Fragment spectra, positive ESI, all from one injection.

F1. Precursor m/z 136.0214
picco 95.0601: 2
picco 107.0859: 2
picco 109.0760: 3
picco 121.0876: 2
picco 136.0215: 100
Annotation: Best ion formula, uncertain: C7H6NS+. This scan alone may not settle the call. Retention 8.9 min.

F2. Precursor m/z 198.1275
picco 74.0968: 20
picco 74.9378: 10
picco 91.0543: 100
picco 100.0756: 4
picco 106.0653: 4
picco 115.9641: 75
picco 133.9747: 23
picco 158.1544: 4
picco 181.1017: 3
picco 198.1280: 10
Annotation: Composition C14H16N+; not identified further. Retention 8.9 min.

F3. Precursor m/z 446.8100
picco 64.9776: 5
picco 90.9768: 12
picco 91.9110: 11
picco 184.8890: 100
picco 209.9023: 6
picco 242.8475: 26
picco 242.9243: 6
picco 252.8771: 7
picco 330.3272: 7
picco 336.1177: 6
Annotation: Likely inorganic or metal-containing ion. Retention 9.0 min.

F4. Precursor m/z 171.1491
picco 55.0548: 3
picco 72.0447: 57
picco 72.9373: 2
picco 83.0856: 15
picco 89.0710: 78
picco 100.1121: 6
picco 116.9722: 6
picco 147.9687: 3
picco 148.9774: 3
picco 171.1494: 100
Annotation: [M+H]+ of C9H18N2O; best candidate, uncertain: 3-Cyclohexyl-1,1-dimethylurea, CN(C)C(=O)NC1CCCCC1. Retention 9.0 min.
Possible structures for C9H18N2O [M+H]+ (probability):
- 3-Cyclohexyl-1,1-dimethylurea, CN(C)C(=O)NC1CCCCC1 (59%)
- other (41%)
Peak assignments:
- 171.1494: precursor
- 100.1121: C6H14N+ loss of C3H5NO
- 89.0710: C3H9N2O+ loss of C6H10
- 83.0856: C6H11+ loss of C3H8N2O
- 72.0447: C3H6NO+ loss of C6H13N

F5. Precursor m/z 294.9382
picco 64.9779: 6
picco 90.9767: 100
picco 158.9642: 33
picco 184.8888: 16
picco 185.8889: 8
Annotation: Likely inorganic or metal-containing ion. Retention 9.0 min.

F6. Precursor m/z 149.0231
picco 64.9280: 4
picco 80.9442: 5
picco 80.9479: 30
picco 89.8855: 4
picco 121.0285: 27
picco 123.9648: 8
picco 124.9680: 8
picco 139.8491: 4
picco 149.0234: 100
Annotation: Composition C8H5O3+; not identified further. Retention 9.0 min.

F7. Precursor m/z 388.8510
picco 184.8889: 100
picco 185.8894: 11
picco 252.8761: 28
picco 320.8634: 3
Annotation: Likely inorganic or metal-containing ion. Retention 9.1 min.

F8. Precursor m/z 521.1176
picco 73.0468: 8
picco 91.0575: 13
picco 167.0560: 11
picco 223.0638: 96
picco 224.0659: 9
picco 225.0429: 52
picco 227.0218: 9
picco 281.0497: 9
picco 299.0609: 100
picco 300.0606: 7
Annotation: Likely siloxane background ion. Retention 9.1 min.

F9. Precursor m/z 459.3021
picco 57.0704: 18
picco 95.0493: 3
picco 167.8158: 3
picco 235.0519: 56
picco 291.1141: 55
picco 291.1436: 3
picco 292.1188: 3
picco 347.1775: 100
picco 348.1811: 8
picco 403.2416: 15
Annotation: Likely formula C28H43O3P ([M+H]+, ion C28H44O3P+). Likely class: Benzene and substituted derivatives. Retention 9.1 min.
Possible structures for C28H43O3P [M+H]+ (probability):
- bis(2,4-ditert-butylphenyl) hydrogen phosphite, CC(C)(C)c1ccc(OP(O)Oc2ccc(C(C)(C)C)cc2C(C)(C)C)c(C(C)(C)C)c1 (49%)
- bis(3,5-ditert-butylphenyl) hydrogen phosphite, CC(C)(C)c1cc(OP(O)Oc2cc(C(C)(C)C)cc(C(C)(C)C)c2)cc(C(C)(C)C)c1 (3%)
- bis(3,4-ditert-butylphenyl) hydrogen phosphite, CC(C)(C)c1ccc(OP(O)Oc2ccc(C(C)(C)C)c(C(C)(C)C)c2)cc1C(C)(C)C (3%)
- other (45%)
Peak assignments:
- 347.1775: C20H28O3P+ loss of C8H16
- 291.1141: C16H20O3P+ loss of C12H24
- 235.0519: C12H12O3P+
- 57.0704: C4H9+

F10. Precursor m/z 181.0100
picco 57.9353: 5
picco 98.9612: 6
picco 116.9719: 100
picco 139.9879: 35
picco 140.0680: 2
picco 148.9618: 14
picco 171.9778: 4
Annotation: Likely inorganic or metal-containing ion. Retention 9.1 min.

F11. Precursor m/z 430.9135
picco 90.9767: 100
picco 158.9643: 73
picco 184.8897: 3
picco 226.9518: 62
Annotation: Likely salt cluster ion: C6H6O12Na7+. Retention 9.2 min.

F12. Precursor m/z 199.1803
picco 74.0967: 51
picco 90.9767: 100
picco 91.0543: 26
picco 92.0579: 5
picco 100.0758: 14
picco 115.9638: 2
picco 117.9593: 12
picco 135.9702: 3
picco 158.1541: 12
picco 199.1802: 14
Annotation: Best ion formula, uncertain: C11H23N2O+. Retention 9.2 min.

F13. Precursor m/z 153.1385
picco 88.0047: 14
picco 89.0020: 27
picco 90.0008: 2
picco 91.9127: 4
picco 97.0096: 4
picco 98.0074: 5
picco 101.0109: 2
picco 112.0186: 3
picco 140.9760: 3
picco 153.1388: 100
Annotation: Composition C9H17N2+; not identified further. Another ion of the same compound would help confirm this. Retention 9.2 min.

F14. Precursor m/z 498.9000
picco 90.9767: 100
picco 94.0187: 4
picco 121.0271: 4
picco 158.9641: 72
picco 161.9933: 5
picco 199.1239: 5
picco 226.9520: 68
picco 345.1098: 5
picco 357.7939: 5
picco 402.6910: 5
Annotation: Likely salt cluster ion: C7H3O10F6Na6+. Retention 9.2 min.

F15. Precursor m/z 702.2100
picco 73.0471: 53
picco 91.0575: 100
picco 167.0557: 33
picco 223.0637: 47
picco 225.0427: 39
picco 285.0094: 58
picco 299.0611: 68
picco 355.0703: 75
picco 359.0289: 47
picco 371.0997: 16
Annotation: Likely siloxane background ion. Retention 9.3 min.

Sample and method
Species: Rattus norvegicus
MS platform: Q Exactive
Preparation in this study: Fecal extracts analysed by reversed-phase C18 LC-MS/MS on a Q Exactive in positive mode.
Run details: treatment: prebiotic diet; material: feces; setting: chronic disruption of rhythms
Dataset: ONR Primary - Rat - fecal
Tags: ONR, Stool, metabolomics, sleep, GNPS
Accession: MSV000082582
